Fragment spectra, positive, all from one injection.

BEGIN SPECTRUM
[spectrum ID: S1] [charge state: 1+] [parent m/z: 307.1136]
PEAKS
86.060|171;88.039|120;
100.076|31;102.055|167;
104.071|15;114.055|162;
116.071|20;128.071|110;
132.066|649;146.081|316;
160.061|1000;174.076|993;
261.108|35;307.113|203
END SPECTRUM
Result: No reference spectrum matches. Formula: undetermined. Fragments with one fitting formula: 174.076 C7H12NO4+, 160.061 C6H10NO4+, 146.081 C6H12NO3+, 132.066 C5H10NO3+, 128.071 C6H10NO2+, 114.055 C5H8NO2+, 102.055 C4H8NO2+, 88.039 C3H6NO2+, 86.060 C4H8NO+. Observed at 52 s.

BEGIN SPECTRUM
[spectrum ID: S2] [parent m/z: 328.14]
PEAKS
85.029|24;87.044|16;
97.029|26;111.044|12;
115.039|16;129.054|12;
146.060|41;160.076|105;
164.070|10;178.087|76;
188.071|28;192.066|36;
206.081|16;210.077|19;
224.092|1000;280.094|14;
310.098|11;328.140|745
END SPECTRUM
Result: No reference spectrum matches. Formula: undetermined. Observed at 56 s.

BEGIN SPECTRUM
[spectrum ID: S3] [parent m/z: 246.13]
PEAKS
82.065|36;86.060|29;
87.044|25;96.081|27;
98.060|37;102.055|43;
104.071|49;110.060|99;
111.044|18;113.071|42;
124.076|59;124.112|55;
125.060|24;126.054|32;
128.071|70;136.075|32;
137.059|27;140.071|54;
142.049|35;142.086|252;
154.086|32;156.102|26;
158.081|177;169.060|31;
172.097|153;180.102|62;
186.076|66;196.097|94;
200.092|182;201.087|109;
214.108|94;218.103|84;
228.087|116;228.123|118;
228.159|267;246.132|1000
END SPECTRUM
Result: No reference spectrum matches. Formula: undetermined. Fragments with one fitting formula: 104.071 C4H10NO2+, 96.081 C6H10N+, 82.065 C5H8N+. Observed at 66 s.

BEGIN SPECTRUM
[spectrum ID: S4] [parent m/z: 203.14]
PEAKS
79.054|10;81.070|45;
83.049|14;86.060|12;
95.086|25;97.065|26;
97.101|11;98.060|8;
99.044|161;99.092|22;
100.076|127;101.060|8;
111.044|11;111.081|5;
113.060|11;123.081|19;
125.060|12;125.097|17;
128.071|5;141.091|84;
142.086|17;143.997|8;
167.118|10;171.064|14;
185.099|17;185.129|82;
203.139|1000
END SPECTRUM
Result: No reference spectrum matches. Formula: undetermined. Fragments with one fitting formula: 142.086 C7H12NO2+, 141.091 C8H13O2+, 125.097 C8H13O+, 123.081 C8H11O+, 113.060 C6H9O2+, 101.060 C5H9O2+, 100.076 C5H10NO+, 99.092 C5H11N2+, 99.044 C5H7O2+, 97.101 C7H13+, 97.065 C6H9O+, 95.086 C7H11+, 86.060 C4H8NO+, 83.049 C5H7O+, 81.070 C6H9+, 79.054 C6H7+. Observed at 70 s.

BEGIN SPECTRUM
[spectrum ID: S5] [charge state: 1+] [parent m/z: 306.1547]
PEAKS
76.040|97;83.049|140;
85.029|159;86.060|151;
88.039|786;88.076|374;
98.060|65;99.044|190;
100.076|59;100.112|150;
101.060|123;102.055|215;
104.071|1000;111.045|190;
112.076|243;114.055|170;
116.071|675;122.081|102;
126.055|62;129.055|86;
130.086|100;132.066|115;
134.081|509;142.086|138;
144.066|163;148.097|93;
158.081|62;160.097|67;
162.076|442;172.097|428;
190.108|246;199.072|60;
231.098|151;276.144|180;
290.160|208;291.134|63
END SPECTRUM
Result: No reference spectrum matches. Formula: undetermined. Fragments with one fitting formula: 172.097 C8H14NO3+, 162.076 C6H12NO4+, 160.097 C7H14NO3+, 158.081 C7H12NO3+, 148.097 C6H14NO3+, 144.066 C6H10NO3+, 142.086 C7H12NO2+, 134.081 C5H12NO3+, 132.066 C5H10NO3+, 130.086 C6H12NO2+, 126.055 C6H8NO2+, 122.081 C4H12NO3+, 116.071 C5H10NO2+, 114.055 C5H8NO2+, 112.076 C6H10NO+, 111.045 C6H7O2+, 104.071 C4H10NO2+, 102.055 C4H8NO2+, 101.060 C5H9O2+, 100.112 C6H14N+, 100.076 C5H10NO+, 99.044 C5H7O2+, 98.060 C5H8NO+, 88.076 C4H10NO+, 88.039 C3H6NO2+, 86.060 C4H8NO+, 85.029 C4H5O2+, 83.049 C5H7O+, 76.040 C2H6NO2+. Observed at 71 s.

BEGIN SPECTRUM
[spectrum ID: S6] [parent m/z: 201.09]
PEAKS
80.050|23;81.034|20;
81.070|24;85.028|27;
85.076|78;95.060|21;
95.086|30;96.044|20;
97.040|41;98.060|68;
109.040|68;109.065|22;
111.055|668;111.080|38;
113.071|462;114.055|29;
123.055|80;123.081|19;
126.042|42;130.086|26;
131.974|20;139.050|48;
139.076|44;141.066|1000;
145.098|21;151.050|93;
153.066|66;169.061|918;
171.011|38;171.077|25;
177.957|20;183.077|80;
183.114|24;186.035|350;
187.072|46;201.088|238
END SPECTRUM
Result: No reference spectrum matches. Formula: undetermined. Fragments with one fitting formula: 85.076 C4H9N2+. Observed at 73 s.

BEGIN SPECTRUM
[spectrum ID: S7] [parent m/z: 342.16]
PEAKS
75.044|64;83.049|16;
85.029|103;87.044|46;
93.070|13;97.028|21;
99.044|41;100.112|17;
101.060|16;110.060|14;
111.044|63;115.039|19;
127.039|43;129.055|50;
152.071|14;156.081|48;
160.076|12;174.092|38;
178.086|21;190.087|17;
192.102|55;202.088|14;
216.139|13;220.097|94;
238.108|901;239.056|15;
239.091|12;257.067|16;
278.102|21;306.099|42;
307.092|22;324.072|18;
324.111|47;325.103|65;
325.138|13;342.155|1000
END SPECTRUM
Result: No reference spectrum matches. Formula: undetermined. Fragments with one fitting formula: 156.081 C11H10N+, 129.055 C6H9O3+, 111.044 C6H7O2+, 87.044 C4H7O2+, 85.029 C4H5O2+, 75.044 C3H7O2+. Observed at 74 s.

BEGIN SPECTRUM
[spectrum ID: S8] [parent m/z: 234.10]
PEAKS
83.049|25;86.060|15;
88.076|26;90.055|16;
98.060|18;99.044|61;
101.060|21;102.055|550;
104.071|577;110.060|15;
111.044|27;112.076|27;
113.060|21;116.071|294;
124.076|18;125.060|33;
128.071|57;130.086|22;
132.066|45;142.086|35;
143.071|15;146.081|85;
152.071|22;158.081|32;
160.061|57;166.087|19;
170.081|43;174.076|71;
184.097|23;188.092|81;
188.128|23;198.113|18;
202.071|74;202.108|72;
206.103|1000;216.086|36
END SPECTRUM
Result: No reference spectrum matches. Formula: undetermined. Fragments with one fitting formula: 128.071 C6H10NO2+, 116.071 C5H10NO2+, 104.071 C4H10NO2+, 102.055 C4H8NO2+, 99.044 C5H7O2+. Observed at 81 s.

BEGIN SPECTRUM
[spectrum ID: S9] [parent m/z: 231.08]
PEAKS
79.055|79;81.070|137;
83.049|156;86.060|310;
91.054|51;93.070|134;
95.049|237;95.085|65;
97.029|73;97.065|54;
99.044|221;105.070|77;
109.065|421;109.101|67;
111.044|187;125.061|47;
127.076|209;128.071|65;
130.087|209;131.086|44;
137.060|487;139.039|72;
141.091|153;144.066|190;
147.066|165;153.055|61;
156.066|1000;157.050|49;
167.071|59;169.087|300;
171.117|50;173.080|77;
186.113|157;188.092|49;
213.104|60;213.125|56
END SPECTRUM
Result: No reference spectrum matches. Formula: undetermined. Fragments with one fitting formula: 169.087 C9H13O3+, 167.071 C9H11O3+, 156.066 C7H10NO3+, 153.055 C8H9O3+, 144.066 C6H10NO3+, 141.091 C8H13O2+, 139.039 C7H7O3+, 130.087 C6H12NO2+, 128.071 C6H10NO2+, 127.076 C7H11O2+, 111.044 C6H7O2+, 109.101 C8H13+, 109.065 C7H9O+, 105.070 C8H9+, 99.044 C5H7O2+, 97.065 C6H9O+, 97.029 C5H5O2+, 95.085 C7H11+, 95.049 C6H7O+, 93.070 C7H9+, 91.054 C7H7+, 86.060 C4H8NO+, 83.049 C5H7O+, 81.070 C6H9+, 79.055 C6H7+. Observed at 94 s.

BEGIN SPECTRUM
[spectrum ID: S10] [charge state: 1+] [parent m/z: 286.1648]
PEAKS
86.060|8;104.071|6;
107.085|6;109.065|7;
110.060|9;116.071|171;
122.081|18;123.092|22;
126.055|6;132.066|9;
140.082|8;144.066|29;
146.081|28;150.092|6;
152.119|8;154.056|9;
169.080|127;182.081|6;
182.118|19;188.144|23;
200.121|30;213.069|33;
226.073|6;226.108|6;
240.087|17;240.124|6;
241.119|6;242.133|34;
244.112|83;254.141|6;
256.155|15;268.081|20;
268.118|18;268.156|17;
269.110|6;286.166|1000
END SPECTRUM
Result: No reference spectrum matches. Formula: undetermined. Fragments with one fitting formula: 146.081 C6H12NO3+, 144.066 C6H10NO3+, 132.066 C5H10NO3+, 123.092 C7H11N2+, 122.081 C4H12NO3+, 116.071 C5H10NO2+, 110.060 C6H8NO+. Observed at 99 s.

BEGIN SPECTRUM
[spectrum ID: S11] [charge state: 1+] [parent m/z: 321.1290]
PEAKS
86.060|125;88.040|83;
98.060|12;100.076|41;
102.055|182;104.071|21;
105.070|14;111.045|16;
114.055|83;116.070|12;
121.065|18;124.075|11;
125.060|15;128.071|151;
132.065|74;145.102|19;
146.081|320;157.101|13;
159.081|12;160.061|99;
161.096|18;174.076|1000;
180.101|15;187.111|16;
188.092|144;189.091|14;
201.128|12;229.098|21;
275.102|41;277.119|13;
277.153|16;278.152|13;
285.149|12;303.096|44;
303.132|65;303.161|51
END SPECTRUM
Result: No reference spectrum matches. Formula: undetermined. Fragments with one fitting formula: 174.076 C7H12NO4+, 160.061 C6H10NO4+, 146.081 C6H12NO3+, 132.065 C5H10NO3+, 128.071 C6H10NO2+, 114.055 C5H8NO2+, 102.055 C4H8NO2+, 88.040 C3H6NO2+, 86.060 C4H8NO+. Observed at 100 s.

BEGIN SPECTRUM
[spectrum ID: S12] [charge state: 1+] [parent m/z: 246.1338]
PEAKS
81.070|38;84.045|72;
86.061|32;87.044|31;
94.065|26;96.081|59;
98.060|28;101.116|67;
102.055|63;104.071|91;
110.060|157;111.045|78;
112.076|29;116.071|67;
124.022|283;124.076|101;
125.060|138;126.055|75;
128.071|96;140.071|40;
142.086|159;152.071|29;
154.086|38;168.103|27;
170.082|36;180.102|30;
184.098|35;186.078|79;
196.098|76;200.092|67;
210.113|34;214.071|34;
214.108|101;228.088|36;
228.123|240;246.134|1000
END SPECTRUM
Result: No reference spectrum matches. Formula: undetermined. Fragments with one fitting formula: 154.086 C8H12NO2+, 142.086 C7H12NO2+, 140.071 C7H10NO2+, 128.071 C6H10NO2+, 126.055 C6H8NO2+, 125.060 C7H9O2+, 116.071 C5H10NO2+, 112.076 C6H10NO+, 111.045 C6H7O2+, 110.060 C6H8NO+, 104.071 C4H10NO2+, 102.055 C4H8NO2+, 98.060 C5H8NO+, 96.081 C6H10N+, 94.065 C6H8N+, 87.044 C4H7O2+, 84.045 C4H6NO+, 81.070 C6H9+. Often a marker: 84.045 (glutamate or glutamine fragment); isomers are possible. Observed at 106 s.

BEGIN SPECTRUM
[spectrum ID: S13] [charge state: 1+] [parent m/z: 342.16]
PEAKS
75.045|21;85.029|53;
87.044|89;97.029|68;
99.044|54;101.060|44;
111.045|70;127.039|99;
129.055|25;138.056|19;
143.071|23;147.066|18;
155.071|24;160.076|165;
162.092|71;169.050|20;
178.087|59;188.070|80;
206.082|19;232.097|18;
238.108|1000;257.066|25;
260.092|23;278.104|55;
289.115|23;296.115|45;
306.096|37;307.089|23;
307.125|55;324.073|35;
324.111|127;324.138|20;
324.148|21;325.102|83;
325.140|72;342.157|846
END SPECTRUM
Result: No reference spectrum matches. Formula: undetermined. Fragments with one fitting formula: 127.039 C6H7O3+, 111.045 C6H7O2+, 99.044 C5H7O2+, 97.029 C5H5O2+, 87.044 C4H7O2+, 85.029 C4H5O2+. Observed at 110 s.

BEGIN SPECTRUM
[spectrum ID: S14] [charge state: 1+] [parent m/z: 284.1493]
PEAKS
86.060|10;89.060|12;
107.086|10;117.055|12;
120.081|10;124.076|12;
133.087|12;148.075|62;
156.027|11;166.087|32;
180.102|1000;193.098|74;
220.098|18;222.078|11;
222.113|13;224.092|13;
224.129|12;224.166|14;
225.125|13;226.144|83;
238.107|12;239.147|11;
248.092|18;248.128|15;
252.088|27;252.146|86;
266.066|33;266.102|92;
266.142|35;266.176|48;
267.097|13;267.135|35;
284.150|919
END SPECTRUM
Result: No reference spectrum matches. Formula: undetermined. Fragments with one fitting formula: 148.075 C9H10NO+. Observed at 112 s.

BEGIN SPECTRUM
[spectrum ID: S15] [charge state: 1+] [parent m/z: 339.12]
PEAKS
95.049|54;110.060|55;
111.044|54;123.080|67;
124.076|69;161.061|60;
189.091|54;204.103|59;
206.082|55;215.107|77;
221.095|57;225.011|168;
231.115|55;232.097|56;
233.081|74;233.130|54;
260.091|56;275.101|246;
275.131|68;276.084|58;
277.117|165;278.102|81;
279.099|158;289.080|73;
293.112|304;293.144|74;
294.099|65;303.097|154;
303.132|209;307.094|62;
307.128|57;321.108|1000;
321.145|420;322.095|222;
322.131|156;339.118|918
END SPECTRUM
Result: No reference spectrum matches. Formula: undetermined. Fragments with one fitting formula: 124.076 C7H10NO+, 123.080 C8H11O+, 111.044 C6H7O2+, 110.060 C6H8NO+, 95.049 C6H7O+. Observed at 113 s.

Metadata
Source given for the study: environmental samples
Mass spectrometer: Q Exactive
Setting: coral reef, Moorea
Extract: solid-phase extraction (PPL)
Material: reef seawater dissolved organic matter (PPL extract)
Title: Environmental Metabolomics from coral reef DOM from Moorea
